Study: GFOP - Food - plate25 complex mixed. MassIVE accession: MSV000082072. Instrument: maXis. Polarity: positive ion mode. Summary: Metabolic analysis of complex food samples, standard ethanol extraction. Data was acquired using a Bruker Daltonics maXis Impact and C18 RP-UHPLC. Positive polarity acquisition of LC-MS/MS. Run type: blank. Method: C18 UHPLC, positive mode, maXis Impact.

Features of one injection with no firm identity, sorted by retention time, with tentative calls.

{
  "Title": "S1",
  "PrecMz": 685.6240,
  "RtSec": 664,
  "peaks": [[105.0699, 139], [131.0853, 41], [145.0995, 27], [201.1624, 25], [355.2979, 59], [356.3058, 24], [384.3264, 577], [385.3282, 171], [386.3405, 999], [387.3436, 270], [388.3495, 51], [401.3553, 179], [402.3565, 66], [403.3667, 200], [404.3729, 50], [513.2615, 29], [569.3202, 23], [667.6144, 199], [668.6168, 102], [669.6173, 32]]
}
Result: Tentative composition C44H81N2O3+. Estimated probability 0.59.
Fragment ions: 668.6168 C44H80N2O2+•; 667.6144 C44H79N2O2+ loss of H2O; 403.3667 C26H47N2O+; 386.3405 C26H44NO+; 384.3264 C26H42NO+; 355.2979 C25H39O+; 131.0853 C10H11+; 105.0699 C8H9+
Ranked candidates for C44H80N2O3 [M+H]+: 26% CCCCCCCCCCCCCCCCCC(=O)NCc1cccc(CNC(=O)CCCCCCCCCCC(O)CCCCCC)c1; 74% something else

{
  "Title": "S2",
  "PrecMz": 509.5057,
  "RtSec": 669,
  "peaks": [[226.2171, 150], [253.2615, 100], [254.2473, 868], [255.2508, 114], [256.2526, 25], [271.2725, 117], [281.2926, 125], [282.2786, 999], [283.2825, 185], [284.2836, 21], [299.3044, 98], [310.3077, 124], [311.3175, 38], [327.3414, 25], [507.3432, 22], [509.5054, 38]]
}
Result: [M+H]+ of C32H64N2O2; a weak lead is N-[2-(tetradecanoylamino)ethyl]hexadecanamide, CCCCCCCCCCCCCCCC(=O)NCCNC(=O)CCCCCCCCCCCCC or something close to it. Class: Fatty Acyls. Estimated probability 0.50.
Fragment ions: 509.5054 C32H65N2O2+ precursor; 299.3044 C18H39N2O+; 282.2786 C18H36NO+; 271.2725 C16H35N2O+; 254.2473 C16H32NO+; 226.2171 C14H28NO+
Ranked candidates for C32H64N2O2 [M+H]+: 50% N-[2-(tetradecanoylamino)ethyl]hexadecanamide, CCCCCCCCCCCCCCCC(=O)NCCNC(=O)CCCCCCCCCCCCC; 50% something else

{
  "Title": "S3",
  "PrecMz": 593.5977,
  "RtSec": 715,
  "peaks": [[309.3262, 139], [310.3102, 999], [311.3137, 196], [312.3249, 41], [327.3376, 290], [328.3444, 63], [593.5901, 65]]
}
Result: [M+H]+ of C38H76N2O2; a weak lead is CCCCCCCCCCCCCCCCCC(=O)NCCNC(=O)CCCCCCCCCCCCCCCCC or something close to it. Class: Fatty Acyls. Estimated probability 0.68.
Fragment ions: 593.5901 C38H77N2O2+ precursor; 327.3376 C20H43N2O+; 312.3249 C20H42NO+; 310.3102 C20H40NO+; 309.3262 C20H41N2+
Ranked candidates for C38H76N2O2 [M+H]+: 68% CCCCCCCCCCCCCCCCCC(=O)NCCNC(=O)CCCCCCCCCCCCCCCCC; 32% something else

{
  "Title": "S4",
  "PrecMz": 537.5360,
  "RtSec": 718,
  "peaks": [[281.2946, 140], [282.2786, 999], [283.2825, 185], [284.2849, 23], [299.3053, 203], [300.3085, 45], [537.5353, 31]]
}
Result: [M+H]+ of C34H68N2O2; a weak lead is N-[2-(hexadecanoylamino)ethyl]hexadecanamide, CCCCCCCCCCCCCCCC(=O)NCCNC(=O)CCCCCCCCCCCCCCC or something close to it. Class: Fatty Acyls. Estimated probability 0.68.
Fragment ions: 537.5353 C34H69N2O2+ precursor; 299.3053 C18H39N2O+; 282.2786 C18H36NO+; 281.2946 C18H37N2+
Ranked candidates for C34H68N2O2 [M+H]+: 68% N-[2-(hexadecanoylamino)ethyl]hexadecanamide, CCCCCCCCCCCCCCCC(=O)NCCNC(=O)CCCCCCCCCCCCCCC; 32% something else

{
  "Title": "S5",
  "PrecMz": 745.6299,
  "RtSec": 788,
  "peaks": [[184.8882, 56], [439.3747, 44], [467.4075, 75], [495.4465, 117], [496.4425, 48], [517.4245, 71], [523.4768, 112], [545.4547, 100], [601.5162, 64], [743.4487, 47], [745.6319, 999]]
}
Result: Tentative composition C45H86NaO6+.

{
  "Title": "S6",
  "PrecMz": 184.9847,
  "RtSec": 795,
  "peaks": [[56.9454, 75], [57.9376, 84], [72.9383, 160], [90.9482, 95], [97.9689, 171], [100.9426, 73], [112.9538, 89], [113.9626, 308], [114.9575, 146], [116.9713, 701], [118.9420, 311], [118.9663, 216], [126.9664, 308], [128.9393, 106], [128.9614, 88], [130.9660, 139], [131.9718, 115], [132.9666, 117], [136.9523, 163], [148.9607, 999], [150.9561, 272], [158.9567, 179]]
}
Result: Likely inorganic or metal-containing ion. Estimated probability 0.80.

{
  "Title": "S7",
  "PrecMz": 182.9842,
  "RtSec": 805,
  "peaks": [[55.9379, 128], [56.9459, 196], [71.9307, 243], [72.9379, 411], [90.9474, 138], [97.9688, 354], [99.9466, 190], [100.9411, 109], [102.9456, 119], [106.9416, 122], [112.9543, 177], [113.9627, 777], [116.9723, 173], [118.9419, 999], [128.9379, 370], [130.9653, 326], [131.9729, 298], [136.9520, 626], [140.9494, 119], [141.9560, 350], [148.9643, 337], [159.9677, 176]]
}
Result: Likely inorganic or metal-containing ion. Estimated probability 0.80.
